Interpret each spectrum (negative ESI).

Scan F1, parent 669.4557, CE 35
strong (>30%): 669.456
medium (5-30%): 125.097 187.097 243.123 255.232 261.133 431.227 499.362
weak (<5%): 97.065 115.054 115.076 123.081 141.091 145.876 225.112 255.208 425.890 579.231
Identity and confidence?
Tentative composition C37H65O10-. Retention time: 2.4 min.
Assigned peaks: 97.065 C6H9O-; 125.097 C8H13O-; 187.097 C9H15O4-; 225.112 C12H17O4-; 243.123 C12H19O5-; 255.232 C16H31O2-; 261.133 C12H21O6-; 431.227 C21H35O9-; 499.362 C28H51O7-; 669.456 precursor

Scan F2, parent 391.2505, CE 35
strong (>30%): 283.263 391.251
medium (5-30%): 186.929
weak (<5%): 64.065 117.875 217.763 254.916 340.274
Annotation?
Likely formula C20H40O5S ([M-H]-, ion C20H39O5S-). Retention time: 2.4 min.
Assigned peaks: 283.263 C18H35O2-; 391.251 precursor
Structure candidates for C20H40O5S [M-H]-, most likely first: 2-octadecanoyloxyethanesulfonic acid, CCCCCCCCCCCCCCCCCC(=O)OCCS(=O)(=O)O 31%; not listed 69%

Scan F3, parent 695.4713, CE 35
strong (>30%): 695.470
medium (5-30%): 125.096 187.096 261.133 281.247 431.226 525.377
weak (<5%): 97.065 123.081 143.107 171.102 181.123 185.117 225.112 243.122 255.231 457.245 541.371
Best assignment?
Tentative composition C39H67O10-. Retention time: 2.4 min.
Assigned peaks: 97.065 C6H9O-; 123.081 C8H11O-; 125.096 C8H13O-; 171.102 C9H15O3-; 187.096 C9H15O4-; 225.112 C12H17O4-; 243.122 C12H19O5-; 255.231 C16H31O2-; 261.133 C12H21O6-; 281.247 C18H33O2-; 431.226 C21H35O9-; 525.377 C30H53O7-; 695.470 precursor

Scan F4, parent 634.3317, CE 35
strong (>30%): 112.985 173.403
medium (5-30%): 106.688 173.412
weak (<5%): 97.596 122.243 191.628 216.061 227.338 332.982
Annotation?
Ion formula C28H54NNaO11P-; adduct and structure open. This ion alone may not settle the call. Retention time: 2.4 min.
Assigned peaks: 112.985 C2H2NaO4-

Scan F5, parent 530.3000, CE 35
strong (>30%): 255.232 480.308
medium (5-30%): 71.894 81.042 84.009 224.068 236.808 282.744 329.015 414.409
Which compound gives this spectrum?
Probably LPC 16:0, C24H50NO7P, as [M+Cl]-. Retention time: 2.4 min.
Assigned peaks: 84.009 C3H2NO2-; 255.232 C16H31O2-

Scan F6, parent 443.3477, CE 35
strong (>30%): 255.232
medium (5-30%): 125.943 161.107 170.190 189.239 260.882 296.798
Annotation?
Tentative formulas, best first: C24H47N2O5- (score 0.25, explains 53%). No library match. Retention time: 2.5 min.

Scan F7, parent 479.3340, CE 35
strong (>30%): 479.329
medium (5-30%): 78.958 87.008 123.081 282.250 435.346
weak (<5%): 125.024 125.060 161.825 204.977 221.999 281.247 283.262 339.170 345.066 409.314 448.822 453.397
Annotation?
Losses from the precursor: CO2 to 435.346. Formula: undetermined. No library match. Retention time: 2.5 min.

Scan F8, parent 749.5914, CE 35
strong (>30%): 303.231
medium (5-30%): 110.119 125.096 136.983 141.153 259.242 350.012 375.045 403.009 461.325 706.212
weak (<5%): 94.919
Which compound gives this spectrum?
Tentative formulas, best first: C40H81N2O10- (score 0.10, explains 82%). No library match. Retention time: 2.5 min.

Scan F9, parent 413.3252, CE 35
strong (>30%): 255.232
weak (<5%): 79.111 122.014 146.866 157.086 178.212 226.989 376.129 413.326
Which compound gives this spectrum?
Tentative composition C24H45O5-. Retention time: 2.5 min.
Assigned peaks: 255.232 C16H31O2-; 413.326 precursor

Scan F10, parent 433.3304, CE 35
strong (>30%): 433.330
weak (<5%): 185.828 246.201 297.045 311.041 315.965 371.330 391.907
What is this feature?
Ion formula C27H45O4-; adduct and structure open. This scan alone may not settle the call. Retention time: 2.6 min.

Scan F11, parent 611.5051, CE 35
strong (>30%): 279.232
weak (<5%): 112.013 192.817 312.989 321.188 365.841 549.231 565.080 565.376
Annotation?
Tentative composition C40H67O4-. Retention time: 2.6 min.
Assigned peaks: 279.232 C18H31O2-

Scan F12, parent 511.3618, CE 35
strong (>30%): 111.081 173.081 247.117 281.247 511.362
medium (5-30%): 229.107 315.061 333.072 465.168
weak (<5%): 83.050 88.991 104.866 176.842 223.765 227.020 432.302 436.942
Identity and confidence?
Tentative composition C29H51O7-. Retention time: 2.6 min.
Assigned peaks: 111.081 C7H11O-; 173.081 C8H13O4-; 229.107 C11H17O5-; 247.117 C11H19O6-; 281.247 C18H33O2-; 511.362 precursor

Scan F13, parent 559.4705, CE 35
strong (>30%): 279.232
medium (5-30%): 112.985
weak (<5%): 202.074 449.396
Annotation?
Ion formula C36H63O4-; adduct and structure open. This scan alone may not settle the call. Retention time: 2.6 min.
Assigned peaks: 279.232 C18H31O2-; 449.396 C29H53O3-

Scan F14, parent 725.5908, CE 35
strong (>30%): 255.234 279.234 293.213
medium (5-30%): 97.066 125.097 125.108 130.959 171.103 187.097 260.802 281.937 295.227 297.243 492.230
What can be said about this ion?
Tentative formulas, best first: C43H81O8- (score 0.71, explains 76%). If C43H81O8-: assigned ions: 297.243 C18H33O3-, 295.227 C18H31O3-, 293.213 C18H29O3-, 279.234 C18H31O2-, 255.234 C16H31O2-, 187.097 C9H15O4-, 171.103 C9H15O3-, 125.097 C8H13O-, 97.066 C6H9O-. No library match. The spectrum may be mixed. Retention time: 2.6 min.

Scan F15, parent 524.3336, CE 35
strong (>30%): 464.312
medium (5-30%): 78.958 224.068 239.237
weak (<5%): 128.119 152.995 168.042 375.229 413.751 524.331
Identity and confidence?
Likely formula C24H50NO6P ([M+HCOO]-, ion C25H51NO8P-). Likely class: Glycerophospholipids. Retention time: 2.6 min.
Assigned peaks: 78.958 O3P-; 224.068 C7H15NO5P-; 239.237 C16H31O-; 464.312 C23H47NO6P-; 524.331 precursor

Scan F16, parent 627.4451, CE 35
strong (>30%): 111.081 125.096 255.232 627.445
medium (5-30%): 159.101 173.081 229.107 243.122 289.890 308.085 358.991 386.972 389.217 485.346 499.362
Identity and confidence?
Tentative composition C35H63O9-. Retention time: 2.6 min.
Assigned peaks: 111.081 C7H11O-; 125.096 C8H13O-; 159.101 C8H15O3-; 173.081 C8H13O4-; 229.107 C11H17O5-; 243.122 C12H19O5-; 255.232 C16H31O2-; 389.217 C19H33O8-; 485.346 C27H49O7-; 499.362 C28H51O7-; 627.445 precursor

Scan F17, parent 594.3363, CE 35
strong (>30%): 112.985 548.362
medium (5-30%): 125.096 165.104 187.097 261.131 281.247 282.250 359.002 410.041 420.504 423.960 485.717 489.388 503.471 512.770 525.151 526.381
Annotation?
Tentative composition C26H54NNaO10P-. This ion alone may not settle the call. Retention time: 2.6 min.
Assigned peaks: 112.985 C2H2NaO4-; 125.096 C8H13O-; 187.097 C9H15O4-

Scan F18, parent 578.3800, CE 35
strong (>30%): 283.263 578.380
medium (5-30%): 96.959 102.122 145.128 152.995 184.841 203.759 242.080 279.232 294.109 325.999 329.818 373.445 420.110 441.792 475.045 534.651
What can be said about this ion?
Tentative composition C29H57NO8P-. This scan alone may not settle the call. Retention time: 2.6 min.
Assigned peaks: 152.995 C3H6O5P-; 279.232 C18H31O2-; 283.263 C18H35O2-; 294.109 C11H21NO6P-; 578.380 precursor

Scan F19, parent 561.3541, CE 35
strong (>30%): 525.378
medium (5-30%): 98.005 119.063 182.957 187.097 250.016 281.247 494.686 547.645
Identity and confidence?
Tentative composition C30H54ClO7-. Retention time: 2.6 min.
Assigned peaks: 119.063 C6H12Cl-; 187.097 C9H15O4-; 281.247 C18H33O2-; 525.378 C30H53O7-

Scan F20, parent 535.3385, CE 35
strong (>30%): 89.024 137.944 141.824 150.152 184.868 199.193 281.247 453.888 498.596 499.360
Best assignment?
Ion formula C28H52ClO7-; adduct and structure open. This ion alone may not settle the call. Much of the strong signal is not assigned to this ion. Retention time: 2.6 min.

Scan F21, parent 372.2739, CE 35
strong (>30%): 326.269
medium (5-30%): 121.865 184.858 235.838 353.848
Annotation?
Tentative composition C20H38NO5-. Retention time: 2.7 min.
Assigned peaks: 326.269 C19H36NO3-

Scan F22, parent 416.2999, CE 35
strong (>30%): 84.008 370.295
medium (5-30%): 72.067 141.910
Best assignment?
Tentative composition C22H42NO6-. The spectrum may be mixed. Retention time: 2.7 min.
Assigned peaks: 84.008 C3H2NO2-; 370.295 C21H40NO4-

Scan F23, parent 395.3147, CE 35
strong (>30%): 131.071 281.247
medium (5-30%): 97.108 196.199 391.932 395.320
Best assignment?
Likely formula C24H44O4 ([M-H]-, ion C24H43O4-). Likely class: Fatty Acyls. The spectrum may be mixed. Retention time: 2.7 min.
Assigned peaks: 131.071 C6H11O3-; 281.247 C18H33O2-
Structure candidates for C24H44O4 [M-H]-, most likely first: 3-[(Z)-octadec-9-enoyl]oxyhexanoic acid, CCCCCCCCC=CCCCCCCCC(=O)OC(CCC)CC(=O)O 9%; 3,3-dimethyl-2-[(Z)-octadec-9-enoyl]oxybutanoic acid, CCCCCCCCC=CCCCCCCCC(=O)OC(C(=O)O)C(C)(C)C 8%; not listed 83%

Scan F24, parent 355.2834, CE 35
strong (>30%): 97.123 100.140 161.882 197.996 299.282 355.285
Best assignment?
Tentative composition C21H39O4-. This scan alone may not settle the call. Much of the strong signal is not assigned to this ion. Retention time: 2.7 min.

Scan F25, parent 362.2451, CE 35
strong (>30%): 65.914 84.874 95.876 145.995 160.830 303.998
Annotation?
Tentative composition C20H32N3O3-. Much of the strong signal is not assigned to this ion. Retention time: 2.7 min.

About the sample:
Organism: Homo sapiens
Acquired on: Obitrap ID-X Tribrid
This injection: time: 872 days post-mortem; decomposition stage: Skeletonised; material: tibial bone; clinical group: deceased body donor; method: HILIC, negative ESI, metabolomics
Study: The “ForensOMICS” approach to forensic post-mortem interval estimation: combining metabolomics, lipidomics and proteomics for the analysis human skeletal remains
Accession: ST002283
